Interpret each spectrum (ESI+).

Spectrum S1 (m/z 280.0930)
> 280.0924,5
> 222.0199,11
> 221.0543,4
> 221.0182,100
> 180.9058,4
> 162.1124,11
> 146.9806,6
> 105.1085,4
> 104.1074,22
[M+Na]+ of C8H20NO6P; a weak lead is Glycero-3-phosphocholine, C[N+](C)(C)CCOP(=O)([O-])OCC(O)CO or something close to it. A better scan would help confirm this. (p = 0.68). Observed at 0.3 min.
Ranked candidates for C8H20NO6P [M+Na]+: Glycero-3-phosphocholine, C[N+](C)(C)CCOP(=O)([O-])OCC(O)CO: 37%; beta-glycerylphosphocholine, C[N+](C)(C)CCOP(=O)([O-])OC(CO)CO: 6%; none of these: 57%

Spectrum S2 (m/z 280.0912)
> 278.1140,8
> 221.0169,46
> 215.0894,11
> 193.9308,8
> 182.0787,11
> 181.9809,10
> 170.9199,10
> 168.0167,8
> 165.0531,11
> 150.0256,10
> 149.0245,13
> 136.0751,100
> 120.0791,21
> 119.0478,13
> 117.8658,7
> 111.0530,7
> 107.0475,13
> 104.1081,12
Ion formula probably C8H20NNaO6P+. This spectrum alone may not be enough to confirm it. (p = 0.62). Observed at 0.7 min.
Ranked candidates for C8H20NO6P [M+Na]+: Glycero-3-phosphocholine, C[N+](C)(C)CCOP(=O)([O-])OCC(O)CO: 42%; none of these: 58%

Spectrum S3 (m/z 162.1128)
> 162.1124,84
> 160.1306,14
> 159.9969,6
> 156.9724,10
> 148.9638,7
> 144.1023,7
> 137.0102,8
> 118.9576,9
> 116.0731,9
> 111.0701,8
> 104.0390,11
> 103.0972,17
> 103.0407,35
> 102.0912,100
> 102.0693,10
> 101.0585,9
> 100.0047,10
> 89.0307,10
Assigned ions: 144.1023 C7H14NO2+, 102.0912 C5H12NO+, 101.0585 C5H9O2+. Composition C7H16NO3+; not identified further. Observed at 0.3 min.

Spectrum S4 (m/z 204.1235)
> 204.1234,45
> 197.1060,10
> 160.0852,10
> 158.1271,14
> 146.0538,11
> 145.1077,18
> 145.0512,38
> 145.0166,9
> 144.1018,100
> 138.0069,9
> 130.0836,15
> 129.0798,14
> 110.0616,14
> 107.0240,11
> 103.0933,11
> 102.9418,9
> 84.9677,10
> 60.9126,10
Composition C9H18NO4+; not identified further. A better scan would help confirm this. Observed at 0.3 min.

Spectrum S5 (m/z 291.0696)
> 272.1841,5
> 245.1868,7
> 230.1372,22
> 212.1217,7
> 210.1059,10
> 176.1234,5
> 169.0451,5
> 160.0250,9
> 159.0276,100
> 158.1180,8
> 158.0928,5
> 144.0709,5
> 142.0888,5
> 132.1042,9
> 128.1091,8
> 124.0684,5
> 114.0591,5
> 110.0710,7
[M+Na]+ of C10H12N4O5; a weak lead is Inosine, O=c1nc[nH]c2c1ncn2C1OC(CO)C(O)C1O or something close to it. Another ion of the same compound would help confirm this. (p = 0.59). Observed at 0.4 min.

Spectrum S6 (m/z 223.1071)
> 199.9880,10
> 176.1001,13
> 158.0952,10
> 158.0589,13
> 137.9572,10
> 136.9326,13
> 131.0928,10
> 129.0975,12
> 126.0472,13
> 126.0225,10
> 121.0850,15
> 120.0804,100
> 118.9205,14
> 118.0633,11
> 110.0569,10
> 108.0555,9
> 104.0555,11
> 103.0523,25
Main product ions: 158.0589 C10H8NO+, 120.0804 C8H10N+. C11H15N2O3+; most likely C11H14N2O3 as [M+H]+. No structure assigned. Observed at 0.7 min.

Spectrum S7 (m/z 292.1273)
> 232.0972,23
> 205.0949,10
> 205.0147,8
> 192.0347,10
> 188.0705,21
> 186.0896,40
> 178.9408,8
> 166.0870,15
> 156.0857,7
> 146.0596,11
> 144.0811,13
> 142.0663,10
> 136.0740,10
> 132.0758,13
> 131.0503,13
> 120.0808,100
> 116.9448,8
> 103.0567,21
Ion formula probably C14H18N3O4+. A better scan would help confirm this. (p = 0.72). Observed at 1.6 min.
Ranked candidates: NC(CO)C(=O)NC(Cc1c[nH]c2ccccc12)C(=O)O as [M+H]+: 15%; 2-(ethenoxycarbonylamino)-3-(1H-indol-3-yl)propanoic acid, C=COC(=O)NC(Cc1c[nH]c2ccccc12)C(=O)O as [M+NH4]+: 4%; none of these: 81%

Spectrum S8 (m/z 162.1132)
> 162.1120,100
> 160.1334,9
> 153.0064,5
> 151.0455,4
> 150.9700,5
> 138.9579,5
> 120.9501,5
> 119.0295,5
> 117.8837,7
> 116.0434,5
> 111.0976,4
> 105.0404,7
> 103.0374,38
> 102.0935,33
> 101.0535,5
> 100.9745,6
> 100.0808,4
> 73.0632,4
Composition C7H16NO3+; not identified further. A better scan would help confirm this. Observed at 0.3 min.

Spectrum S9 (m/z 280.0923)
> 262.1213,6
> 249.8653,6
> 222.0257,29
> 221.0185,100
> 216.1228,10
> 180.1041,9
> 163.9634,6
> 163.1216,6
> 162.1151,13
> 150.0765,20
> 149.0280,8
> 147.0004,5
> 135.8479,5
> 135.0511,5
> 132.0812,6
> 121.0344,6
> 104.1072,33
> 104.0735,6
Tentatively Glycero-3-phosphocholine, C[N+](C)(C)CCOP(=O)([O-])OCC(O)CO (C8H20NO6P, [M+Na]+). A better scan would help confirm this. (p = 0.54). Observed at 0.3 min.
Ranked candidates for C8H20NO6P [M+Na]+: Glycero-3-phosphocholine, C[N+](C)(C)CCOP(=O)([O-])OCC(O)CO: 54%; beta-glycerylphosphocholine, C[N+](C)(C)CCOP(=O)([O-])OC(CO)CO: 8%; none of these: 38%

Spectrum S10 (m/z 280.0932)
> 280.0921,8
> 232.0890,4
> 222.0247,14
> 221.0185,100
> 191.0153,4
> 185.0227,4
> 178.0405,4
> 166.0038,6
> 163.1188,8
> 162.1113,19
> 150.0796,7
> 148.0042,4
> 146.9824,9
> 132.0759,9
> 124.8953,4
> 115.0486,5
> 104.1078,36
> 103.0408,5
Tentatively Glycero-3-phosphocholine, C[N+](C)(C)CCOP(=O)([O-])OCC(O)CO (C8H20NO6P, [M+Na]+). A better scan would help confirm this. (p = 0.52). Observed at 0.3 min.
Ranked candidates for C8H20NO6P [M+Na]+: Glycero-3-phosphocholine, C[N+](C)(C)CCOP(=O)([O-])OCC(O)CO: 52%; beta-glycerylphosphocholine, C[N+](C)(C)CCOP(=O)([O-])OC(CO)CO: 7%; none of these: 41%

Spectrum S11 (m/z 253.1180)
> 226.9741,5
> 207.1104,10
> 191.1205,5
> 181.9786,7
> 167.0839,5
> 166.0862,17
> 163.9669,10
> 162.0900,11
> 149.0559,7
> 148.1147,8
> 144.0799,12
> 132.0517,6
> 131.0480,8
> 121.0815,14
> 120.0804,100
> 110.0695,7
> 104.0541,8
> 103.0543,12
Fragments: 166.0862 C9H12NO2+, 144.0799 C10H10N+, 120.0804 C8H10N+, 103.0543 C8H7+. C12H17N2O4+; most likely C12H16N2O4 as [M+H]+. No structure assigned. (p = 0.81). Observed at 0.8 min.

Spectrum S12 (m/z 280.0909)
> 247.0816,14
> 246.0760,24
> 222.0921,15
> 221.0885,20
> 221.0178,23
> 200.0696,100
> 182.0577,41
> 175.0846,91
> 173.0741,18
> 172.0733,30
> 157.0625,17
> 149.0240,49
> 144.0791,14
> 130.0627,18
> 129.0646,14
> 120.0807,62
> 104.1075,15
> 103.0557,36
Composition C8H20NNaO6P+; not identified further. Another ion of the same compound would help confirm this. Observed at 0.9 min.

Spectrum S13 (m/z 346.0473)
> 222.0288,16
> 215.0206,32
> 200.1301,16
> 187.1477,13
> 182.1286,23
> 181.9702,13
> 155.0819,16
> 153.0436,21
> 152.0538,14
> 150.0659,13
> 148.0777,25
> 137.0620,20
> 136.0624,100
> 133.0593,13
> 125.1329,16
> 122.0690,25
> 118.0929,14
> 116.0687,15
By mass alone: 125.1329 C9H17+. Observed at 0.4 min.

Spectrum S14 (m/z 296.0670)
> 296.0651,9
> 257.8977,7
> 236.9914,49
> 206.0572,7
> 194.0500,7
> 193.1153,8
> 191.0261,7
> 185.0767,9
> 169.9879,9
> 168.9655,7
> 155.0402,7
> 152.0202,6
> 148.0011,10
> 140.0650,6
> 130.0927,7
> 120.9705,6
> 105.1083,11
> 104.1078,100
Ion formula probably C8H20KNO6P+. A better scan would help confirm this. Observed at 0.3 min.

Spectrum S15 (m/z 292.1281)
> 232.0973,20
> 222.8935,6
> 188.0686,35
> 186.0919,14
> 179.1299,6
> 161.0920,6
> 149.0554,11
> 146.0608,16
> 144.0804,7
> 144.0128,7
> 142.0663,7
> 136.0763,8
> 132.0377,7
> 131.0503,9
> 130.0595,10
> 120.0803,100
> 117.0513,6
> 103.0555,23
C14H18N3O4+; most likely C14H17N3O4 as [M+H]+. No structure assigned. A better scan would help confirm this. (p = 0.72). Observed at 1.5 min.
Ranked candidates: NC(CO)C(=O)NC(Cc1c[nH]c2ccccc12)C(=O)O as [M+H]+: 17%; 2-(ethenoxycarbonylamino)-3-(1H-indol-3-yl)propanoic acid, C=COC(=O)NC(Cc1c[nH]c2ccccc12)C(=O)O as [M+NH4]+: 5%; none of these: 78%

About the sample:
Organism or sample type: Mus musculus
MS platform: maXis
Preparation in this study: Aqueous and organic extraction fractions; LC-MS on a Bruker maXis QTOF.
Extract: aqueous
Title: Mouse dataset
